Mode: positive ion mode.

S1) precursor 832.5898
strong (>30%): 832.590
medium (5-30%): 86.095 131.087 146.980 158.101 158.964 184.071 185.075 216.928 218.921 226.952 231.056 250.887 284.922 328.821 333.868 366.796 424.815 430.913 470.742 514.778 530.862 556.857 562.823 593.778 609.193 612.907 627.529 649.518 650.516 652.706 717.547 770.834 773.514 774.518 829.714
Ion formula C48H83NO8P+; adduct and structure open. This scan alone may not settle the call. RT 7.5 min.

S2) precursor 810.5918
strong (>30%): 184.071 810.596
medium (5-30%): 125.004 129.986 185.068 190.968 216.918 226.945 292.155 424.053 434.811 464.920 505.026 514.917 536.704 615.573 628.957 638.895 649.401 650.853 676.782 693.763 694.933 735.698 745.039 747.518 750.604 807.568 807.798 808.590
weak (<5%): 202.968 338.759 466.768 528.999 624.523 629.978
C46H85NO8P+; most likely C46H84NO8P as [M+H]+. No structure assigned. Likely class: Glycerophospholipids. This scan alone may not settle the call. Estimated probability 0.85. RT 7.4 min.
Annotated peaks: 184.071 C5H15NO4P+; 292.155 C16H22NO4+; 615.573 C41H75O3+

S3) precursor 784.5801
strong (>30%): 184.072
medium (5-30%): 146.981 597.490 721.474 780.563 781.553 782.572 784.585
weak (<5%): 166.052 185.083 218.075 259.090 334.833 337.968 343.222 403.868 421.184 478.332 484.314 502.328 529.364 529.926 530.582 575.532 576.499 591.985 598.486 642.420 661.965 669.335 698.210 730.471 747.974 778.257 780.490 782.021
Probably PC 36:3, C44H82NO8P, as [M+H]+. Estimated probability 0.74. RT 5.1 min.
Annotated peaks: 184.072 C5H15NO4P+; 784.585 C44H83NO8P+ precursor

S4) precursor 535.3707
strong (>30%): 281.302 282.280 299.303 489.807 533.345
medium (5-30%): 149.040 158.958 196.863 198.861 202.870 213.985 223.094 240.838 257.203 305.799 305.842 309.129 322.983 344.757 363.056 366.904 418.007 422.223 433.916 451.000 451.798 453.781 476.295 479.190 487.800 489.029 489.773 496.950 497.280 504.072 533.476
Best ion formula, uncertain: C33H52NaO4+. This ion alone may not settle the call. Much of the strong signal is not assigned to this ion. RT 6.4 min.

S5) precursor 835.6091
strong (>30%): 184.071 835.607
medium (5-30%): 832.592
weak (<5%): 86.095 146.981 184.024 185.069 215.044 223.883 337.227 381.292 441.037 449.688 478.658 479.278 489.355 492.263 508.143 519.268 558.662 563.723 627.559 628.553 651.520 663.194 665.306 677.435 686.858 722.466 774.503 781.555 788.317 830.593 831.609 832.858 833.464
Tentatively the lipid PC 40:6 (C48H84NO8P, [M+H]+). The selected precursor is its M+1 isotope peak. Estimated probability 0.61. RT 5.6 min.

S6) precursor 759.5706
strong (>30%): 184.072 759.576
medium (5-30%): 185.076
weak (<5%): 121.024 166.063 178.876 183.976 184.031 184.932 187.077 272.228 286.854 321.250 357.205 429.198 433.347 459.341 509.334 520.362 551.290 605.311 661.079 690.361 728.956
Probably PC 34:2, C42H80NO8P, as [M+H]+. The selected precursor is its M+1 isotope peak. Estimated probability 0.88. RT 5.0 min.

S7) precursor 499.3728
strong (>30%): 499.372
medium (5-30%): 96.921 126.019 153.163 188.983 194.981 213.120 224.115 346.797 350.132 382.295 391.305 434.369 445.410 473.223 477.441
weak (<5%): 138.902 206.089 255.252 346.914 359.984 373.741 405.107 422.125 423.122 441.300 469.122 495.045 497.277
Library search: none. Formula: undetermined. By mass alone: 153.163 C11H21+, 126.019 C5H4NO3+. RT 6.2 min.

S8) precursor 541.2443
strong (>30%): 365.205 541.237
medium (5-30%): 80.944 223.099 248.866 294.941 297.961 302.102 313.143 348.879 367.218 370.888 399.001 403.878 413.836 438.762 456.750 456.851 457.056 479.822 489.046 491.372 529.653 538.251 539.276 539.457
Best ion formula, uncertain: C28H38NaO9+. This scan alone may not settle the call. RT 4.3 min.

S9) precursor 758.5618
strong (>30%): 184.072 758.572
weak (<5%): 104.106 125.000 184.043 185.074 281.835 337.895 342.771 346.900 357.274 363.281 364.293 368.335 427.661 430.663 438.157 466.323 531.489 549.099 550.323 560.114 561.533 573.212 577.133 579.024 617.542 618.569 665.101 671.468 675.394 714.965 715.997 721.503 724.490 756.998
Tentatively the lipid PC 34:2 (C42H80NO8P, [M+H]+). Estimated probability 0.51. RT 6.0 min.
Annotated peaks: 184.072 C5H15NO4P+; 758.572 C42H81NO8P+ precursor

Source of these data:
Source: Homo sapiens
MS platform: maXis
Data set: DrugMetabolism
Accession: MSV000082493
